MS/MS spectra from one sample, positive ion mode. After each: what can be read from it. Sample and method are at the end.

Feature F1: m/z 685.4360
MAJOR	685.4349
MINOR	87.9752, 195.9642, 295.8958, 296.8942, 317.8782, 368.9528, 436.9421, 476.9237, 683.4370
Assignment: Composition C42H63NaO4P+; not identified further. Another ion of the same compound would help confirm this. RT 11.7 min.

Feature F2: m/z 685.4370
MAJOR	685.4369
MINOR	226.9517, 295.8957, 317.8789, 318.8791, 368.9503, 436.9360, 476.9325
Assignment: Composition C42H63NaO4P+; not identified further. Another ion of the same compound would help confirm this. RT 11.7 min.

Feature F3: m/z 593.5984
MAJOR	310.3108 [C20H40NO+], 327.3362 [C20H43N2O+]
MINOR	195.9715, 226.9498, 263.9594, 309.3231, 311.3136, 312.3186, 328.3403, 368.9512, 386.9688, 408.9380
Assignment: [M+H]+ of C38H76N2O2; probably CCCCCCCCCCCCCCCCCC(=O)NCCNC(=O)CCCCCCCCCCCCCCCCC or a near isomer. Class: Fatty Acyls. (p = 0.74). RT 11.9 min.
Ranked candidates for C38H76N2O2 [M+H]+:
CCCCCCCCCCCCCCCCCC(=O)NCCNC(=O)CCCCCCCCCCCCCCCCC 74%
something else 26%

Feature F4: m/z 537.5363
MAJOR	282.2795 [C18H36NO+]
MINOR	281.2947 [C18H37N2+], 283.2830, 299.3051 [C18H39N2O+], 300.3066
Assignment: [M+H]+ of C34H68N2O2; a weak lead is N-[2-(hexadecanoylamino)ethyl]hexadecanamide, CCCCCCCCCCCCCCCC(=O)NCCNC(=O)CCCCCCCCCCCCCCC or something close to it. Class: Fatty Acyls. (p = 0.68). RT 12.0 min.
Ranked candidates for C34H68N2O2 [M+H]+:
N-[2-(hexadecanoylamino)ethyl]hexadecanamide, CCCCCCCCCCCCCCCC(=O)NCCNC(=O)CCCCCCCCCCCCCCC 68%
something else 32%

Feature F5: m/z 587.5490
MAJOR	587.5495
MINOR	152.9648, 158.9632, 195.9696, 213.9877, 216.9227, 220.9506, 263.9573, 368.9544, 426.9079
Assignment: Likely inorganic or metal-containing ion. (p = 0.80). RT 13.1 min.

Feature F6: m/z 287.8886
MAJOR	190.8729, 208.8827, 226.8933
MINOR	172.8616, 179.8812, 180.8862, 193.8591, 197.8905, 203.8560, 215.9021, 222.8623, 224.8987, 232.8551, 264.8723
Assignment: Likely inorganic or metal-containing ion. (p = 0.80). RT 13.3 min.

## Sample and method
MS platform: maXis
Study design: Untargeted LC-MS/MS metabolomics of commercial tea products (green, black, white, oolong, pu'er, matcha), comparing tea brewed in hot water for different times with ethanol-extracted dry tea leaves. Designed as a food metabolomics class project.
This injection: run type: blank; method: C18 RP-UHPLC, maXis Impact HD, ESI positive
Study: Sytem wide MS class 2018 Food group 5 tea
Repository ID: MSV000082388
